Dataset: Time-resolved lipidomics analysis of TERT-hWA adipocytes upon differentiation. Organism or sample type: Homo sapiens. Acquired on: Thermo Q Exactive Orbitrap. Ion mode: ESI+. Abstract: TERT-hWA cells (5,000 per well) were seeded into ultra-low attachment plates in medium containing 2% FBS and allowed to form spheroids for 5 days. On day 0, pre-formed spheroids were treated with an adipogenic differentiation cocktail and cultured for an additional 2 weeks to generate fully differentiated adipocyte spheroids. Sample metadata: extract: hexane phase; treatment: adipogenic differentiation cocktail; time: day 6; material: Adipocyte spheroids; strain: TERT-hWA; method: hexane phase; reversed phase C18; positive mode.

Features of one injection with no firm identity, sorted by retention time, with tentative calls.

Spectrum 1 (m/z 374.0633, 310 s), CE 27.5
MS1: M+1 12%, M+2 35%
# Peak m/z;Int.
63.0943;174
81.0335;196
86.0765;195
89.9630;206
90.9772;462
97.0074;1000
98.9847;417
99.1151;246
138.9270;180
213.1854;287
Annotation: Reads as inorganic or metal-containing ion. A better scan would help confirm this. Confidence 0.78.

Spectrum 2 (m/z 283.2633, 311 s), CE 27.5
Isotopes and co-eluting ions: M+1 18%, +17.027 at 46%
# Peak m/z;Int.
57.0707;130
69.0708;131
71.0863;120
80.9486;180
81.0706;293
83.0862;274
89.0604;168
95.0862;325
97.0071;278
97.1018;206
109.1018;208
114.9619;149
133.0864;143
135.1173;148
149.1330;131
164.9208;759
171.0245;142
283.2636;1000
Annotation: C18H35O2+; most likely C18H34O2 as [M+H]+. No structure assigned. Confidence 0.91.
Fragment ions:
- 57.0707 C4H9+
- 69.0708 C5H9+
- 71.0863 C5H11+
- 81.0706 C6H9+
- 83.0862 C6H11+
- 95.0862 C7H11+
- 97.1018 C7H13+
- 109.1018 C8H13+
- 135.1173 C10H15+
- 149.1330 C11H17+
- 283.2636 C18H35O2+ (precursor)

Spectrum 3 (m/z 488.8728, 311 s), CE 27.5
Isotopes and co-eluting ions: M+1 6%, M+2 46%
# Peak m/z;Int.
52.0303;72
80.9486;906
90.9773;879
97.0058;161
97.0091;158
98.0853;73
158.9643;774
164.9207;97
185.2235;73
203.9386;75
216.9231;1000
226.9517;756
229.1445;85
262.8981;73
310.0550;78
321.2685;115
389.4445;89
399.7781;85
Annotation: Reads as inorganic or metal-containing ion. Confidence 0.80.

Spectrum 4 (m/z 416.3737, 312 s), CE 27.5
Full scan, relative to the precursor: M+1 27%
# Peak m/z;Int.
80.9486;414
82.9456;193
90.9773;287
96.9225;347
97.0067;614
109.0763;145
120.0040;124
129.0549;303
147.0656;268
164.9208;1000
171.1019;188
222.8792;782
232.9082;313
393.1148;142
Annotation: Tentative composition C24H50NO4+. A better scan would help confirm this. Much of the strong signal is not assigned to this ion.

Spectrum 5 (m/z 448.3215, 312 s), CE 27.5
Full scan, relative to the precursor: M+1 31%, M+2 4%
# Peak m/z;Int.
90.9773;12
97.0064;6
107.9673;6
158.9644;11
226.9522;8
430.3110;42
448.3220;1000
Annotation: Losses from the precursor: H2O to 430.3110. Formula candidates: C30H42NO2+ 0.81. Top candidate: [M+H]+ of C30H41NO2. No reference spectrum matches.

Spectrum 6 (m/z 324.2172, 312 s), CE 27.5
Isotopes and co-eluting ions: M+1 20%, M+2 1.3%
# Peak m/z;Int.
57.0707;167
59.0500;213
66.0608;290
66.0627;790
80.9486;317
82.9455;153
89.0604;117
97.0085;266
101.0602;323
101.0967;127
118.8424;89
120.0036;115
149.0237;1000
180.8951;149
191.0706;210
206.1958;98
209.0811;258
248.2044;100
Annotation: Ion formula C18H30NO4+; adduct and structure open. A better scan would help confirm this.

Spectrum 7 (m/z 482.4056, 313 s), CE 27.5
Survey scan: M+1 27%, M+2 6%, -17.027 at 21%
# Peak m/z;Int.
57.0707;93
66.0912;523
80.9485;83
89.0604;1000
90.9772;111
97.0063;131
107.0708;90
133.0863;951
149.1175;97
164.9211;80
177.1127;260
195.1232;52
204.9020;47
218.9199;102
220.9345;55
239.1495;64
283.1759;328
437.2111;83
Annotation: C25H56NO7+; most likely C25H52O7 as [M+NH4]+. No structure assigned. Likely class: Organooxygen compounds. Confidence 0.87.
Possible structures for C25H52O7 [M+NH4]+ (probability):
- CCCCCCCCCCCCCOCCOCCOCCOCCOCCOCCO (27%)
- CCCCCCCCCCCC(C)OCCOCCOCCOCCOCCOCCO (in silico) (8%)
- not listed (65%)
Fragment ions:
- 57.0707 C4H9+
- 107.0708 C4H11O3+
- 149.1175 C7H17O3+
- 195.1232 C8H19O5+
- 239.1495 C10H23O6+
- 283.1759 C12H27O7+

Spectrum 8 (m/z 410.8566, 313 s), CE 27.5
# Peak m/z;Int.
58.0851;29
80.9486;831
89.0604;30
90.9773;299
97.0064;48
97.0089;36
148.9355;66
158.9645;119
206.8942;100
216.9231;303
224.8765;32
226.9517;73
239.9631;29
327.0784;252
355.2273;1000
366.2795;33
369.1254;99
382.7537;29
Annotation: Probably not a sample metabolite as such: salt cluster ion, C4H4O8Cl2Na7+. Confidence 0.69. The spectrum may be mixed.

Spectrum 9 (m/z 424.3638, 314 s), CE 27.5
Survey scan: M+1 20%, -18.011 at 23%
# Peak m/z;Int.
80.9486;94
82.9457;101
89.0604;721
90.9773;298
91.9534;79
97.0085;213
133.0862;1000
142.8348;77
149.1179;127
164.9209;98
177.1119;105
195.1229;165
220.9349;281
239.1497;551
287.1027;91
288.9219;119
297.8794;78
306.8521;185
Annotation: Tentatively Laureth-5, CCCCCCCCCCCCOCCOCCOCCOCCOCCO or a related isomer (C22H46O6, [M+NH4]+). Likely class: Organooxygen compounds. Confidence 0.58.
Possible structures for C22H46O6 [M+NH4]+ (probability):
- Laureth-5, CCCCCCCCCCCCOCCOCCOCCOCCOCCO (58%)
- CCCCCCCCCCC(C)OCCOCCOCCOCCOCCO (11%)
- not listed (31%)
Fragment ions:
- 149.1179 C7H17O3+
- 195.1229 C8H19O5+
- 239.1497 C10H23O6+

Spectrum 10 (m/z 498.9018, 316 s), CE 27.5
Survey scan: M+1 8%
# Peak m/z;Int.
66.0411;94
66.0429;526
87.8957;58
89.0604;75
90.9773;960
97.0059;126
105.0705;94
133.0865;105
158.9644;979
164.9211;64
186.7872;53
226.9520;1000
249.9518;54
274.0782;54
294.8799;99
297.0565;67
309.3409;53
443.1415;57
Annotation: Probably not a sample metabolite as such: salt cluster ion, C7H3O10F6Na6+. Confidence 0.96.

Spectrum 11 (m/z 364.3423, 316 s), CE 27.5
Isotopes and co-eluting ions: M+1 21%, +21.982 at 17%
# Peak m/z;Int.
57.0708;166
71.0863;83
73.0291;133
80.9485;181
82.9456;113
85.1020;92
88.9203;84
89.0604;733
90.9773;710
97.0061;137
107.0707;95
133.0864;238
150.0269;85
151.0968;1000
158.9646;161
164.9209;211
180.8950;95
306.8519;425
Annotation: Tentatively 2-[2-(2-tetradecoxyethoxy)ethoxy]ethanol, CCCCCCCCCCCCCCOCCOCCOCCO or a related isomer (C20H42O4, [M+NH4]+). Confidence 0.59.
Possible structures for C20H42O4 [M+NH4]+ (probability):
- 2-[2-(2-tetradecoxyethoxy)ethoxy]ethanol, CCCCCCCCCCCCCCOCCOCCOCCO (59%)
- not listed (41%)
Fragment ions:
- 57.0708 C4H9+
- 71.0863 C5H11+
- 73.0291 C3H5O2+
- 85.1020 C6H13+
- 107.0707 C4H11O3+
- 151.0968 C6H15O4+

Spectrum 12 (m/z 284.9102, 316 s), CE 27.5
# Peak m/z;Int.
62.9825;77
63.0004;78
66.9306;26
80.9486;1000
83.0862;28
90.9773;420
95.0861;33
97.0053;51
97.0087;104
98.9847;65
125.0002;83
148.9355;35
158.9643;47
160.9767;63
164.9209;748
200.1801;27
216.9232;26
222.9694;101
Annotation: Reads as inorganic or metal-containing ion. Confidence 0.80. The spectrum may be mixed.

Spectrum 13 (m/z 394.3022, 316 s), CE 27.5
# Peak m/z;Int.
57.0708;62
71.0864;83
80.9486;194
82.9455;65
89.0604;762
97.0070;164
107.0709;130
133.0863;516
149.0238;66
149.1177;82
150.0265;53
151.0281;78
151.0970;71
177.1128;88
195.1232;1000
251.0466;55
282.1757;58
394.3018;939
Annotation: Small ions: 151.0970 C6H15O4+, 149.1177 C7H17O3+, 133.0863 C6H13O3+, 107.0709 C4H11O3+, 89.0604 C4H9O2+, 71.0864 C5H11+. Formula: undetermined. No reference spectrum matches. The spectrum may be mixed.

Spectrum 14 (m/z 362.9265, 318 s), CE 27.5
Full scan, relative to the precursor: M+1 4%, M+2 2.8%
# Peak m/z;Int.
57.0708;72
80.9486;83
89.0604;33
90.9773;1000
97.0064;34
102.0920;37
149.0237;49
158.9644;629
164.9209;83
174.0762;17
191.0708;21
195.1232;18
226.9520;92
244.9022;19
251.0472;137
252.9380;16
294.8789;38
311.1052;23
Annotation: Probably not a sample metabolite as such: salt cluster ion, C5H5O10Na6+. Confidence 0.94.

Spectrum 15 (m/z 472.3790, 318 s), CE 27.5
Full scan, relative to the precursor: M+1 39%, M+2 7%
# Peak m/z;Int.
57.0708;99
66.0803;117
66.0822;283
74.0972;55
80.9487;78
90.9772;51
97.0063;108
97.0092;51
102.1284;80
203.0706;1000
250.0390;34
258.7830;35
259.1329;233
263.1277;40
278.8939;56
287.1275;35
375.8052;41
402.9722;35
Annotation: Tentative composition C30H50NO3+. Confidence 0.51.
Fragment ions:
- 57.0708 C4H9+
- 74.0972 C4H12N+
- 102.1284 C6H16N+
- 203.0706 C12H11O3+

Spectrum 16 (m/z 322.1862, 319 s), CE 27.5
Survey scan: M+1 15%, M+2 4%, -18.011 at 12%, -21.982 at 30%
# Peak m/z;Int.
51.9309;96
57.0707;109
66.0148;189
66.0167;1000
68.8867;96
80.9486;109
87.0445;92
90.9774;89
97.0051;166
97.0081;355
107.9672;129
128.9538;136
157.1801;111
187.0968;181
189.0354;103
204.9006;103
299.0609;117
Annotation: Small ions: 87.0445 C4H7O2+, 57.0707 C4H9+. Formula: undetermined. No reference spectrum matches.

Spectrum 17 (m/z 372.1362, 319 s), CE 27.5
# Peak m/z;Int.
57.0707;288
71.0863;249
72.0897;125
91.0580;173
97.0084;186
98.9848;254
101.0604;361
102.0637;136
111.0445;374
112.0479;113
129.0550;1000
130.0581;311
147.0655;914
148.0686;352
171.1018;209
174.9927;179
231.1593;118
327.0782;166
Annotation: Small ions: 129.0550 C6H9O3+, 111.0445 C6H7O2+, 101.0604 C5H9O2+, 71.0863 C5H11+. Formula: undetermined. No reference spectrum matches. The spectrum may be mixed.

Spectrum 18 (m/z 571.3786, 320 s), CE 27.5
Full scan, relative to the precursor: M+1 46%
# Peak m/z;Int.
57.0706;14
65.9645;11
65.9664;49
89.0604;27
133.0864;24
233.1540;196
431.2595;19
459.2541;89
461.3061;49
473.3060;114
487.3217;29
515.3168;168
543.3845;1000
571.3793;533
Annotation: Losses from the precursor: CO to 543.3845, C4H8 to 515.3168. Formula candidates: C38H51O4+ 0.86. Top candidate: [M+H]+ of C38H50O4. Assuming C38H51O4+: assigned ions: 543.3845 C37H51O3+, 515.3168 C34H43O4+, 473.3060 C32H41O3+, 461.3061 C31H41O3+, 459.2541 C30H35O4+, 233.1540 C15H21O2+. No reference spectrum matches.

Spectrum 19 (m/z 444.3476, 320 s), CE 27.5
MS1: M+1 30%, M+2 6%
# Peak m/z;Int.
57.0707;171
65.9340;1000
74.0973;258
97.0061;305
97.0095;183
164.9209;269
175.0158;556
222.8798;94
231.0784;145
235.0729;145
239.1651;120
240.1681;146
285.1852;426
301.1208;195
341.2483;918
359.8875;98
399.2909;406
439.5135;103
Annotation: Losses from the precursor: C2H7N to 399.2909. Small ions: 74.0973 C4H12N+, 57.0707 C4H9+. Formula: undetermined. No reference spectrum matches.

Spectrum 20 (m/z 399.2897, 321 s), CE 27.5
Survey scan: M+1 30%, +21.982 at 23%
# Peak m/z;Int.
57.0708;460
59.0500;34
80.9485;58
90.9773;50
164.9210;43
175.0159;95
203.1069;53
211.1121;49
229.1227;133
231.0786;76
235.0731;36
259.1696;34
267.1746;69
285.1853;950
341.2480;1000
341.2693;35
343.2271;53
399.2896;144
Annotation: Tentative composition C26H39O3+. Confidence 0.84.
Fragment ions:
- 57.0708 C4H9+
- 203.1069 C13H15O2+
- 211.1121 C15H15O+
- 229.1227 C15H17O2+
- 267.1746 C19H23O+
- 285.1853 C19H25O2+
- 341.2480 C23H33O2+ loss of C3H6O
- 399.2896 C26H39O3+ (precursor)

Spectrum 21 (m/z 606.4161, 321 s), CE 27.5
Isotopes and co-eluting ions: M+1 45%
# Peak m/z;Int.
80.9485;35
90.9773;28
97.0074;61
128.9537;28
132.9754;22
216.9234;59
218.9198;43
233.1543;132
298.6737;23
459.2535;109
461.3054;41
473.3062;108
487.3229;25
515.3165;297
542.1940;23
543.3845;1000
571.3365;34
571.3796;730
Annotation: Tentative composition C38H56NO5+. Confidence 0.69.
Fragment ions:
- 233.1543 C15H21O2+
- 473.3062 C32H41O3+
- 543.3845 C37H51O3+ loss of CH5NO2
- 571.3796 C38H51O4+ loss of H2O + NH3

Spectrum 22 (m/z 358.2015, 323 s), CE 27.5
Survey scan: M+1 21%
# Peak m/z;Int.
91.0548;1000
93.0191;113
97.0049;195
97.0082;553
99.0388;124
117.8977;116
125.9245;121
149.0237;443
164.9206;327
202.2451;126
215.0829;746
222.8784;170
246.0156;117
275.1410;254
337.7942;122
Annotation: Tentative composition C21H28NO4+. A better scan would help confirm this. Much of the strong signal is not assigned to this ion.

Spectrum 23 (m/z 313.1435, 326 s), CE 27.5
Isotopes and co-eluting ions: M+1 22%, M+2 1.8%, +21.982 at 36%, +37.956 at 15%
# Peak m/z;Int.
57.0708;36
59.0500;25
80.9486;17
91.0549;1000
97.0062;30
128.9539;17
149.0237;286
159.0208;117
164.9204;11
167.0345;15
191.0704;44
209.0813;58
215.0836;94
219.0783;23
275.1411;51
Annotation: [M+H]+ of C19H20O4; probably Benzyl butyl phthalate, CCCCOC(=O)c1ccccc1C(=O)OCc1ccccc1 or a near isomer. Likely class: Benzene and substituted derivatives. Confidence 0.83.
Possible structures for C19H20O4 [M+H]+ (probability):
- Benzyl butyl phthalate, CCCCOC(=O)c1ccccc1C(=O)OCc1ccccc1 (83%)
- not listed (17%)
Fragment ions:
- 91.0549 C7H7+
- 149.0237 C8H5O3+
- 191.0704 C11H11O3+
- 209.0813 C11H13O4+

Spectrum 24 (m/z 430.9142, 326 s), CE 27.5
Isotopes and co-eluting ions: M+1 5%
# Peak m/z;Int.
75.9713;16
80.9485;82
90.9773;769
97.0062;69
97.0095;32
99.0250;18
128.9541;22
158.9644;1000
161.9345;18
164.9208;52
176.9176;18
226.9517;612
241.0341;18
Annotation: Probably not a sample metabolite as such: salt cluster ion, C6H6O12Na7+. Confidence 0.84.

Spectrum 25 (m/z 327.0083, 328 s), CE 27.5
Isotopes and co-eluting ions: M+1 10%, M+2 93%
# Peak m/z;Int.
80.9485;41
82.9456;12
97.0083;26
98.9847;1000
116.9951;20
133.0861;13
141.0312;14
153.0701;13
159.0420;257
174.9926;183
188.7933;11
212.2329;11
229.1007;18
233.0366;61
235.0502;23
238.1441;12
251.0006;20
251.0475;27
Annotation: Tentative composition C9H19Cl3O4P+.
